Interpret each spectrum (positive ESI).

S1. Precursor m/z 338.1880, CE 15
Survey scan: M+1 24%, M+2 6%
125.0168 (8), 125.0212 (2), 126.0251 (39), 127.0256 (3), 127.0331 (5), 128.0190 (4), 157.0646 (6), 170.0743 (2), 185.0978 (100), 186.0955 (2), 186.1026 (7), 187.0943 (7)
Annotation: Candidate ion formulas, none certain: C17H28N3O2S+ (66% of fragment height). The first would be C17H27N3O2S as [M+H]+. Under C17H28N3O2S+: main product ions: 157.0646 C11H9O+, 127.0331 C5H7N2S+, 125.0168 C5H5N2S+. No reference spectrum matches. It comes off at 6.8 min.

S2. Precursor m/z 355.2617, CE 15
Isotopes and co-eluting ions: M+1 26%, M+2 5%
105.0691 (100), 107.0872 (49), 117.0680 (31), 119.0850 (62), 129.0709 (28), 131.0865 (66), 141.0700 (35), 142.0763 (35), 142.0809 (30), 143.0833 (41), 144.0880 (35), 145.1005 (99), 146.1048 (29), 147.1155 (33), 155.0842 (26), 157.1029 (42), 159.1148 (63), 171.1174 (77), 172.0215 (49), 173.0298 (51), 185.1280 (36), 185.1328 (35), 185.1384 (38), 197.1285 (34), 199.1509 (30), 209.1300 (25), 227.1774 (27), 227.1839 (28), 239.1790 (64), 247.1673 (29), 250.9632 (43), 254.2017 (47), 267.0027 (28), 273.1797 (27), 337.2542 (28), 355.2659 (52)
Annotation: Losses from the precursor: H2O to 337.2542. Small ions: 171.1174 C13H15+, 141.0700 C11H9+, 119.0850 C9H11+. No formula scored well. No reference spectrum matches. It comes off at 6.1 min.

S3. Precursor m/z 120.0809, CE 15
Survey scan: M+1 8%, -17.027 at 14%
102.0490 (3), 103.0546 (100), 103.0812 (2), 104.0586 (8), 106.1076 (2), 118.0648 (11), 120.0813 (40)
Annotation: Losses from the precursor: NH3 to 103.0546. Small ions: 118.0648 C8H8N+, 103.0546 C8H7+. No formula scored well. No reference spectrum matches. It comes off at 6.8 min.

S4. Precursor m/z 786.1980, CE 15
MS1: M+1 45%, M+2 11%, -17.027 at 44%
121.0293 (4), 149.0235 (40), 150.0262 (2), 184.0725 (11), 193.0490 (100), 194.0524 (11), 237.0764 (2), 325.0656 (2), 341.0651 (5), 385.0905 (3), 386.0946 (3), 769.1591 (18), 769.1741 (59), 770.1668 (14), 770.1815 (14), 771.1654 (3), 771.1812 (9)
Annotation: Tentatively O=C1OCCOC(=O)c2ccc(cc2)C(=O)OCCOC(=O)c2ccc(cc2)C(=O)OCCOC(=O)c2ccc(cc2)C(=O)OCCOC(=O)c2ccc1cc2 (C40H32O16, [M+NH4]+). (p = 0.51). It comes off at 6.2 min.
Possible structures for C40H32O16 [M+NH4]+ (probability): O=C1OCCOC(=O)c2ccc(cc2)C(=O)OCCOC(=O)c2ccc(cc2)C(=O)OCCOC(=O)c2ccc(cc2)C(=O)OCCOC(=O)c2ccc1cc2: 0.51 | none of these: 0.49
Fragment ions: 770.1815 = C40H34O16+• | 769.1741 = C40H33O16+ (loss of NH3) | 341.0651 = C18H13O7+ | 184.0725 = C9H12O4+•

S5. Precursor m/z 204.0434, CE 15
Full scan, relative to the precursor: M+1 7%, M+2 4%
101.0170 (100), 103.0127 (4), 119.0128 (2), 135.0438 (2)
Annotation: Candidate ion formulas, none certain: C6H10N3O3S+ (51% of fragment height). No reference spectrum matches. It comes off at 7.7 min.

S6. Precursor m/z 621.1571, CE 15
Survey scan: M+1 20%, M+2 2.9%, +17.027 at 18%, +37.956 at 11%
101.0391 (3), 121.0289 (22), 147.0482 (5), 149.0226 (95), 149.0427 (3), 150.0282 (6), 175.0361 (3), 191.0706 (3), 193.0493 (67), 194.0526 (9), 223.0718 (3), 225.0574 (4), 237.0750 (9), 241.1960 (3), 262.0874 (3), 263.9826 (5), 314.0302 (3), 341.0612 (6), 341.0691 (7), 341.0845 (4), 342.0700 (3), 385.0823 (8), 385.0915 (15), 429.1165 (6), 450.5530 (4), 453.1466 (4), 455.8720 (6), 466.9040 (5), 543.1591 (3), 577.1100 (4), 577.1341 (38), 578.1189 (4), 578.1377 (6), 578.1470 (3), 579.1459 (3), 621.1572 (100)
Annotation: Tentatively O=C1OCCOCCOC(=O)c2ccc(cc2)C(=O)OCCOC(=O)c2ccc(cc2)C(=O)OCCOC(=O)c2ccc1cc2 (C32H28O13, [M+H]+). (p = 0.54). It comes off at 7.7 min.
Possible structures for C32H28O13 [M+H]+ (probability): O=C1OCCOCCOC(=O)c2ccc(cc2)C(=O)OCCOC(=O)c2ccc(cc2)C(=O)OCCOC(=O)c2ccc1cc2: 0.54 | none of these: 0.46
Fragment ions: 621.1572 = C32H29O13+ (precursor) | 577.1341 = C30H25O12+ (loss of C2H4O) | 429.1165 = C22H21O9+ (loss of C10H8O4) | 385.0915 = C20H17O8+ | 237.0750 = C12H13O5+ | 121.0289 = C7H5O2+

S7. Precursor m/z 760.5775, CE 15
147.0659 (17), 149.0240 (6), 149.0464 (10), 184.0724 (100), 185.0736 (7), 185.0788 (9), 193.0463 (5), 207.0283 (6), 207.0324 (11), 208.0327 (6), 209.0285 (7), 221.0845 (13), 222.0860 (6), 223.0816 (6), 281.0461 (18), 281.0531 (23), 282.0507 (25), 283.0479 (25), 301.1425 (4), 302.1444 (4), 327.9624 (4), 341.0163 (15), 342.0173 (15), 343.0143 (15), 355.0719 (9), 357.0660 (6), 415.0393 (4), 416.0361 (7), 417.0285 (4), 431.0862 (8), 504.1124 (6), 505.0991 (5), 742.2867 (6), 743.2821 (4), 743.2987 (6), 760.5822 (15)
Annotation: Likely formula C42H82NO8P ([M+H]+, ion C42H83NO8P+). A better scan would help confirm this. (p = 0.87) The spectrum may be mixed. It comes off at 5.7 min.
Fragment ions: 760.5822 = C42H83NO8P+ (precursor) | 221.0845 = C15H11NO+• | 207.0283 = C10H7O5+ | 184.0724 = C5H15NO4P+ | 149.0464 = C8H7NO2+• | 147.0659 = C6H11O4+

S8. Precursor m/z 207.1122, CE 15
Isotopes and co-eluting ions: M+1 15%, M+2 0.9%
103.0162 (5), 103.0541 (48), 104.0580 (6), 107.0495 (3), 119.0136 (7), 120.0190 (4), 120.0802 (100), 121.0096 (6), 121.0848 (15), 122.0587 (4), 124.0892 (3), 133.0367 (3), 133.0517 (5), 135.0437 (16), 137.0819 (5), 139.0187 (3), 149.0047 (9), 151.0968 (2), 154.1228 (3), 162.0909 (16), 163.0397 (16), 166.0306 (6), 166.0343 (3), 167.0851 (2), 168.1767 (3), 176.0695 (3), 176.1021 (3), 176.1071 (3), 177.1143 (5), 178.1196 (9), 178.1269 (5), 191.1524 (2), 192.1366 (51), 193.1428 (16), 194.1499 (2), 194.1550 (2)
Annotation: Losses from the precursor: CH3NO to 162.0909. Small ions: 120.0802 C8H10N+, 103.0541 C8H7+. Possible markers: 120.0802 (phenylalanine immonium). No formula scored well. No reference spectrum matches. It comes off at 6.0 min.

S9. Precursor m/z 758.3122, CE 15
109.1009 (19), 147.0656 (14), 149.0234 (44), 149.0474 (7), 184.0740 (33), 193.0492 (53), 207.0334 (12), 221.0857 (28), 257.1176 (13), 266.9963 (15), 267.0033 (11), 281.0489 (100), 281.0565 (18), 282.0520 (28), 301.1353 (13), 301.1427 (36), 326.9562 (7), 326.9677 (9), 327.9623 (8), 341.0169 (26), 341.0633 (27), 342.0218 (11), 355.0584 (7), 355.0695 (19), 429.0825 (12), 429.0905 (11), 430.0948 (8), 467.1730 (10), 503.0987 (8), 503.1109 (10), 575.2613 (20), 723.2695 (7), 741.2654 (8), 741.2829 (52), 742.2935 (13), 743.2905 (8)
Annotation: Small ions: 109.1009 C8H13+. No formula scored well. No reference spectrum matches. The spectrum may be mixed. It comes off at 7.3 min.

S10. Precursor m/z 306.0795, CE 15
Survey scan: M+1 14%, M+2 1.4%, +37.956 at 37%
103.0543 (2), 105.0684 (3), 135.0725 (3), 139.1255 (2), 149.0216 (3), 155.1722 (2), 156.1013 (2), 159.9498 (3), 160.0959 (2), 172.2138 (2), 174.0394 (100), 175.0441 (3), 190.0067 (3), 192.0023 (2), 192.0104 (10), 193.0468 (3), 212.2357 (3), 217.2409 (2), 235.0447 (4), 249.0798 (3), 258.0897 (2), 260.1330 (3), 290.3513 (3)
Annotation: Losses from the precursor: C5H8O4 to 174.0394. Candidate ion formulas, none certain: C11H16NO9+ (28% of fragment height). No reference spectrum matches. It comes off at 7.5 min.

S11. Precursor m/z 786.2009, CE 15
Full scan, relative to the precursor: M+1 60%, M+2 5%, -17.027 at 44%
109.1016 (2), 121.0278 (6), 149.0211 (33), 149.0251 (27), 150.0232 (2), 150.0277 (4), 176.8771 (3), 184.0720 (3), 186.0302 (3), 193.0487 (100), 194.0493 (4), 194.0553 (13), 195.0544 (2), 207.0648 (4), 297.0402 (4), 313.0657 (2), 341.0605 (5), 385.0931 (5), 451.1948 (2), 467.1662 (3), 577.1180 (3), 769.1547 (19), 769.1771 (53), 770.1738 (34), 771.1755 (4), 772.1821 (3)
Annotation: Tentative composition C40H36NO16+. (p = 0.84). It comes off at 7.3 min.
Fragment ions: 770.1738 = C39H32NO16+ (loss of CH4) | 769.1771 = C40H33O16+ (loss of NH3) | 385.0931 = C20H17O8+ | 121.0278 = C7H5O2+

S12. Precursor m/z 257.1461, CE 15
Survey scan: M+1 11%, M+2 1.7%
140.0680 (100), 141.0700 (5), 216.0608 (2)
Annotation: Tentative composition C10H22N2NaO4+. (p = 0.84). It comes off at 7.6 min.
Fragment ions: 140.0680 = C5H11NNaO2+ (loss of C5H11NO2)

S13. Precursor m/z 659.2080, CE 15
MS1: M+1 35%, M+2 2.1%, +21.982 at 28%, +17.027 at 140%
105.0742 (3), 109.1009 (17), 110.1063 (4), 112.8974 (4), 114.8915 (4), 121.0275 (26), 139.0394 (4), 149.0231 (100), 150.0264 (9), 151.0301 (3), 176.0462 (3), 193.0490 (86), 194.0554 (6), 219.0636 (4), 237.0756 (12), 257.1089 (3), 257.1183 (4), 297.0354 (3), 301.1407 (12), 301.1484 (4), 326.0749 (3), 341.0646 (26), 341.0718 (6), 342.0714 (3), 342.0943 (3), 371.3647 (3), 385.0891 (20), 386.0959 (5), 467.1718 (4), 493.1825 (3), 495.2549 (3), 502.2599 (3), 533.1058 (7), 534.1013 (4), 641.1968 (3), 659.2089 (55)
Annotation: Small ions: 109.1009 C8H13+. No formula scored well. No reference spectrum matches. It comes off at 6.7 min.

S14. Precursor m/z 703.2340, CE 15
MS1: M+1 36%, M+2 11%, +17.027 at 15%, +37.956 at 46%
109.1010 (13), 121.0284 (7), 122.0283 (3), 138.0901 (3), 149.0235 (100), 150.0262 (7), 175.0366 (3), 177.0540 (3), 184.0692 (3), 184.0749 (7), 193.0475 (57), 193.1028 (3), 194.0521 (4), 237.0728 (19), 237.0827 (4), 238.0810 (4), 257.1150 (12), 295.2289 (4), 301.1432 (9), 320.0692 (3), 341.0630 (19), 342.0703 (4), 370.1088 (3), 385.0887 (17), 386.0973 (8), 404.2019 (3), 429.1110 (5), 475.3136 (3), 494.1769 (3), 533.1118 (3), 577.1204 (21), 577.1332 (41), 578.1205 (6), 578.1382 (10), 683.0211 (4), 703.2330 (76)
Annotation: Small ions: 109.1010 C8H13+. No formula scored well. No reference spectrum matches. It comes off at 5.6 min.

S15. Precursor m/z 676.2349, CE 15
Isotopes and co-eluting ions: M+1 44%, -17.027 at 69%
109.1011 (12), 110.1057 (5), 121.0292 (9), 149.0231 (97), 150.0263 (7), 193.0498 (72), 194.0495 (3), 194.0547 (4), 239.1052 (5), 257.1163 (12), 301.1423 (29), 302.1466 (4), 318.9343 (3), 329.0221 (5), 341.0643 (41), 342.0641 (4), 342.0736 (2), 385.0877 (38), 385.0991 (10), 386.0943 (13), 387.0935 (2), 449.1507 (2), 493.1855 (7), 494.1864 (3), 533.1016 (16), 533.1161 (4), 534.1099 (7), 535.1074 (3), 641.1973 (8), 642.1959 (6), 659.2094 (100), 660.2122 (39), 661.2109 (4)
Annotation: Small ions: 109.1011 C8H13+. No formula scored well. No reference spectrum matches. It comes off at 6.5 min.

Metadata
MS platform: Waters SYNAPT G2-S
